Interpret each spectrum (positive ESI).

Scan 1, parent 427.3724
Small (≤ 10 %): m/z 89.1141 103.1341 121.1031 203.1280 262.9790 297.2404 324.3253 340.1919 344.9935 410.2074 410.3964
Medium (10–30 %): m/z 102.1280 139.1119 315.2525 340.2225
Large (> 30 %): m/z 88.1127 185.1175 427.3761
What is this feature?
By mass alone: 102.1280 C6H16N+, 88.1127 C5H14N+. No formula scored well. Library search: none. Observed at 12.8 min.

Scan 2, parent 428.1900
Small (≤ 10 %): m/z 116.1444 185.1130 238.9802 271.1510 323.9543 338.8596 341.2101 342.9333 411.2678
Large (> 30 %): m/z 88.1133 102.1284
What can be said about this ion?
By mass alone: 102.1284 C6H16N+, 88.1133 C5H14N+. No formula scored well. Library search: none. Observed at 14.2 min.

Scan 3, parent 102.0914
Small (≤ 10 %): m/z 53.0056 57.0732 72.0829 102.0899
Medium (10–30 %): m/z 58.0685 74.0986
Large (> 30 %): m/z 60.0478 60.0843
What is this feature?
Best ion formula, uncertain: C5H12NO+. Some main peaks are unassigned, so the spectrum may be mixed. Observed at 15.6 min.

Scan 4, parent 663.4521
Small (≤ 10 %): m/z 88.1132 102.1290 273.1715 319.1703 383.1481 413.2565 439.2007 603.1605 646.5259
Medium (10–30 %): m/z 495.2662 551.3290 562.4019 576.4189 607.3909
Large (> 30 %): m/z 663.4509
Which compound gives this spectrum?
Best ion formula, uncertain: C42H64O4P+. The call may need more than this one scan. Observed at 15.8 min.
Peak assignments: 495.2662: C30H40O4P+ | 551.3290: C34H48O4P+ | 607.3909: C38H56O4P+ (loss of C4H8) | 663.4509: C42H64O4P+ precursor
Candidates for C42H63O4P [M+H]+, with the chance of each: 0.52 Tris(2,4-di-tert-butylphenyl)phosphate, CC(C)(C)c1ccc(OP(=O)(Oc2ccc(C(C)(C)C)cc2C(C)(C)C)Oc2ccc(C(C)(C)C)cc2C(C)(C)C)c(C(C)(C)C)c1 | 0.48 other

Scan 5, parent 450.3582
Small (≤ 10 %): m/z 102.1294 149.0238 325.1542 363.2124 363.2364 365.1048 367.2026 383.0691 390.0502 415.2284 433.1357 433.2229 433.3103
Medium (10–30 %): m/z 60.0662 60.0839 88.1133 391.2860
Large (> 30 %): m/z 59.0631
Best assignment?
Neutral losses: C3H9N to 391.2860. By mass alone: 88.1133 C5H14N+. No formula scored well. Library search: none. Observed at 16.5 min.

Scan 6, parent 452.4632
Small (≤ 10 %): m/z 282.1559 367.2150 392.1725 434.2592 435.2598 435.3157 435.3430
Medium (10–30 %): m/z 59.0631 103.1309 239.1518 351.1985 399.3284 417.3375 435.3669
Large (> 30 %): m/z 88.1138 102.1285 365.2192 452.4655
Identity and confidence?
By mass alone: 102.1285 C6H16N+. No formula scored well. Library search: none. Observed at 16.8 min.

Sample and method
Source: Homo sapiens
Method: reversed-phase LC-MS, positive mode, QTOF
Treatment: rest
Material: plasma
Clinical group: scleroderma, low risk of PAH
Project: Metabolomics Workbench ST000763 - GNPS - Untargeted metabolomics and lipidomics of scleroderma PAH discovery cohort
